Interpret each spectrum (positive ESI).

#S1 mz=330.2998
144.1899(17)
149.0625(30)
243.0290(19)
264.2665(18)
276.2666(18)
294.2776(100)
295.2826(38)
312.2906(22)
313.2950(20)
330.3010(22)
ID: Tentative composition C19H40NO3+. Much of the strong signal is not assigned to this ion. Elutes at 5.3 min.

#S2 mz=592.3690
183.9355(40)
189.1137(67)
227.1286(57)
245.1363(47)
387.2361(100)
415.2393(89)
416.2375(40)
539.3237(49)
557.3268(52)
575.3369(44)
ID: Tentative composition C29H54NO11+. Another ion of the same compound would help confirm this. Elutes at 5.3 min.

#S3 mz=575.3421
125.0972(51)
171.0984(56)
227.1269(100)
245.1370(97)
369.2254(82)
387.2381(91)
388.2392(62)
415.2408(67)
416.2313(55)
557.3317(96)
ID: Ion formula C29H51O11+; adduct and structure open. This scan alone may not settle the call. Elutes at 5.3 min.

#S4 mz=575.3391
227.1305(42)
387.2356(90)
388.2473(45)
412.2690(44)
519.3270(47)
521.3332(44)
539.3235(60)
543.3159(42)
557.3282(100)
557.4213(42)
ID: Ion formula C29H51O11+; adduct and structure open. This scan alone may not settle the call. Much of the strong signal is not assigned to this ion. Elutes at 5.3 min.

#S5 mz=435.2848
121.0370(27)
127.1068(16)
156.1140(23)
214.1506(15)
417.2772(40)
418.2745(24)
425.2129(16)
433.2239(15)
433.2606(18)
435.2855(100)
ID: Tentative composition C24H39N2O5+. This scan alone may not settle the call. Elutes at 5.3 min.

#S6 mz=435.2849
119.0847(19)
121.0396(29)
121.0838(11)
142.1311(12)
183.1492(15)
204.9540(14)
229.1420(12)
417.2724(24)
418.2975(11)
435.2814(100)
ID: Tentative composition C24H39N2O5+. Elutes at 5.4 min.

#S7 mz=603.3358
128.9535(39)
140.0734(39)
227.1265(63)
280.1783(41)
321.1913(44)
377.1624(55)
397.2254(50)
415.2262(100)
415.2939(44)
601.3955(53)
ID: Tentative composition C30H51O12+. This scan alone may not settle the call. Much of the strong signal is not assigned to this ion. Elutes at 5.4 min.

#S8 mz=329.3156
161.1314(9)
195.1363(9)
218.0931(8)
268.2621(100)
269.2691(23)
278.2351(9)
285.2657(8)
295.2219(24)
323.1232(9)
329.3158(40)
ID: Ion C19H41N2O2+, likely [M+H]+ of C19H40N2O2; structure open. This scan alone may not settle the call. Elutes at 5.4 min.
Possible structures for C19H40N2O2 [M+H]+ (probability): N,N-dimethyl-3-(tetradecanoylamino)propan-1-amine oxide, CCCCCCCCCCCCCC(=O)NCCC[N+](C)(C)[O-], p=24%; 6-(2-hydroxyethylamino)-N-undecylhexanamide, CCCCCCCCCCCNC(=O)CCCCCNCCO, p=4%; other, p=72%

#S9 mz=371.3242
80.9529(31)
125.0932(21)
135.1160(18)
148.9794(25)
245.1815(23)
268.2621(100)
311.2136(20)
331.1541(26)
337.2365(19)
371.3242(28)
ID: Tentative composition C21H43N2O3+. This scan alone may not settle the call. Much of the strong signal is not assigned to this ion. Elutes at 5.5 min.

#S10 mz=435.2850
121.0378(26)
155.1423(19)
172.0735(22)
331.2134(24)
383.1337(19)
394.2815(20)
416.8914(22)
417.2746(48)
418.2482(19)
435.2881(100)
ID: Tentative composition C24H39N2O5+. This scan alone may not settle the call. Elutes at 5.5 min.

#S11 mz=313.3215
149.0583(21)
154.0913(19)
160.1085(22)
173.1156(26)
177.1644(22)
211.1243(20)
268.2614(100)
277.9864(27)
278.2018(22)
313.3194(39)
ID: Tentative composition C19H41N2O+. This scan alone may not settle the call. Much of the strong signal is not assigned to this ion. Elutes at 5.5 min.

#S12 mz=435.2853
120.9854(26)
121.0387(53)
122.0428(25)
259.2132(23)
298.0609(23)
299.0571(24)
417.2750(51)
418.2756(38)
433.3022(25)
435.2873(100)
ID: Tentative composition C24H39N2O5+. Much of the strong signal is not assigned to this ion. Elutes at 5.5 min.

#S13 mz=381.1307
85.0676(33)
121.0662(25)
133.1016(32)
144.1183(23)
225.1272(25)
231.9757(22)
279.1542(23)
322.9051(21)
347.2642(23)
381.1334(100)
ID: Ion formula C20H22NaO6+; adduct and structure open. Another ion of the same compound would help confirm this. Much of the strong signal is not assigned to this ion. Elutes at 5.6 min.

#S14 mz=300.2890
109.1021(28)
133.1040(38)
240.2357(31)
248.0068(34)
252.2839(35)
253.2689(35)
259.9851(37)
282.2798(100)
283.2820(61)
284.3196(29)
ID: Ion formula C18H38NO2+; adduct and structure open. Much of the strong signal is not assigned to this ion. Elutes at 5.7 min.

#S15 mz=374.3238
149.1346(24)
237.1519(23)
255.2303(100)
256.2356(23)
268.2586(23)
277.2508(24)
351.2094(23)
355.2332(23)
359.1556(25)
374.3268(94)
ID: Tentative composition C21H44NO4+. This scan alone may not settle the call. Much of the strong signal is not assigned to this ion. Elutes at 5.8 min.

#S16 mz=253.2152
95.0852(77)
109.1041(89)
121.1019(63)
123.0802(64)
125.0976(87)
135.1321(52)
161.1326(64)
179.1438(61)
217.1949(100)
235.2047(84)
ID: Ion formula C16H29O2+; adduct and structure open. Elutes at 5.8 min.

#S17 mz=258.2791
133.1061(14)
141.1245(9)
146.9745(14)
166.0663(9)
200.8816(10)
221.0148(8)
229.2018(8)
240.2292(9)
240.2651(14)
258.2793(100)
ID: Tentative composition C16H36NO+. This scan alone may not settle the call. Elutes at 5.8 min.

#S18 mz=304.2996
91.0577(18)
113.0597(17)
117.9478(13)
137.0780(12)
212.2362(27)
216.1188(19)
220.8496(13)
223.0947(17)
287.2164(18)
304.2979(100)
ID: Tentative composition C21H38N+. Elutes at 5.9 min.

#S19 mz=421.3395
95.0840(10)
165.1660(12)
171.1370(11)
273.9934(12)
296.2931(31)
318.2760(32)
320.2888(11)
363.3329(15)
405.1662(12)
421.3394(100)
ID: [M+Na]+ of C23H46N2O3; probably pendecamaine, CCCCCCCCCCCCCCCC(=O)NCCC[N+](C)(C)CC(=O)[O-] or a near isomer. Another ion of the same compound would help confirm this. Elutes at 6.0 min.

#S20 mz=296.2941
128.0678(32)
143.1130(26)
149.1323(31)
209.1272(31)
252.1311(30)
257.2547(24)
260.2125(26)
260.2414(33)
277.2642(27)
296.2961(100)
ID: Tentative composition C19H38NO+. This scan alone may not settle the call. Much of the strong signal is not assigned to this ion. Elutes at 6.0 min.

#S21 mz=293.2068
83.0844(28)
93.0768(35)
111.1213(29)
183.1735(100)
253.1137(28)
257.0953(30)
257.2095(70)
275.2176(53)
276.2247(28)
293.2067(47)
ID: Tentative composition C16H30NaO3+. Another ion of the same compound would help confirm this. Much of the strong signal is not assigned to this ion. Elutes at 6.0 min.

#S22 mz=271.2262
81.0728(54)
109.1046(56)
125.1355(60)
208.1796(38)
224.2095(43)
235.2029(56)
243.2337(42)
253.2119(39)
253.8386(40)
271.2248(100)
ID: Tentative composition C16H31O3+. This scan alone may not settle the call. Much of the strong signal is not assigned to this ion. Elutes at 6.0 min.

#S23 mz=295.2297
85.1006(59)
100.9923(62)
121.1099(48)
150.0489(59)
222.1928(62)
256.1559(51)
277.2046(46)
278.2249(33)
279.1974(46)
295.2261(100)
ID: Tentative composition C18H31O3+. This scan alone may not settle the call. Much of the strong signal is not assigned to this ion. Elutes at 6.0 min.

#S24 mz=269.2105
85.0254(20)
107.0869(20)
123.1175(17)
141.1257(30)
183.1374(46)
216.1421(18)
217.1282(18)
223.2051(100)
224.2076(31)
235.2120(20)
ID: Ion formula C16H29O3+; adduct and structure open. Much of the strong signal is not assigned to this ion. Elutes at 6.0 min.

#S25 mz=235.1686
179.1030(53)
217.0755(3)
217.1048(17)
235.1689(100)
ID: Tentative composition C15H23O2+. This scan alone may not settle the call. Elutes at 6.1 min.

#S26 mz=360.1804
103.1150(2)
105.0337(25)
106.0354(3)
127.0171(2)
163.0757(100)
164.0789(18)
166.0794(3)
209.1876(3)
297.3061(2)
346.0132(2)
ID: Ion formula C20H26NO5+; adduct and structure open. This scan alone may not settle the call. Elutes at 6.1 min.

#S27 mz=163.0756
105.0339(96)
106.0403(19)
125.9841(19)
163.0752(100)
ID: Ion C10H11O2+, likely [M+H]+ of C10H10O2; structure open. Elutes at 6.1 min.
Possible structures for C10H10O2 [M+H]+ (probability): Benzoylacetone, CC(=O)CC(=O)c1ccccc1, p=30%; Allyl benzoate, C=CCOC(=O)c1ccccc1, p=12%; 1-(7-methoxycyclohepta-1,3,4,6-tetraen-1-yl)ethanone, COC1=CC=C=CC=C1C(C)=O, p=8%; other, p=50%

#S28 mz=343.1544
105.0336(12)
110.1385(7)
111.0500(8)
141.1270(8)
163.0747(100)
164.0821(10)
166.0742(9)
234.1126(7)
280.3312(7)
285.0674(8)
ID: [M+H]+ of C20H22O5; best candidate, uncertain: Di(propylene glycol) dibenzoate, CC(COCC(C)OC(=O)c1ccccc1)OC(=O)c1ccccc1. This scan alone may not settle the call. Elutes at 6.1 min.
Possible structures for C20H22O5 [M+H]+ (probability): Di(propylene glycol) dibenzoate, CC(COCC(C)OC(=O)c1ccccc1)OC(=O)c1ccccc1, p=53%; 3-(3-benzoyloxypropoxy)propyl benzoate, O=C(OCCCOCCCOC(=O)c1ccccc1)c1ccccc1, p=9%; 2-(2-benzoyloxypropoxy)propyl benzoate, CC(COC(=O)c1ccccc1)OCC(C)OC(=O)c1ccccc1, p=7%; 3-(2-benzoyloxypropoxy)propyl benzoate, CC(COCCCOC(=O)c1ccccc1)OC(=O)c1ccccc1, p=3%; other, p=28%

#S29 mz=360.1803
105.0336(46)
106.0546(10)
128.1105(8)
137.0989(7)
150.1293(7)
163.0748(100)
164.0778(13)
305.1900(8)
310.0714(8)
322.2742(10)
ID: Tentative composition C20H26NO5+. Elutes at 6.1 min.

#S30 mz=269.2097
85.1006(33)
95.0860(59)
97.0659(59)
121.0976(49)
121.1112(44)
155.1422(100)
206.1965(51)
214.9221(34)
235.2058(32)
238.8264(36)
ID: Tentative composition C16H29O3+. This scan alone may not settle the call. Much of the strong signal is not assigned to this ion. Elutes at 6.2 min.

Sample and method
Organism or sample type: Homo sapiens
Mass spectrometer: maXis
Time: week 6.5
Clinical group: healthy
Material: skin swab, Arm
Method: C18 positive ESI, maXis Q-TOF
Treatment: common beauty products applied
Study: BP-Microbiome Skin samples 12 volunteers
Repository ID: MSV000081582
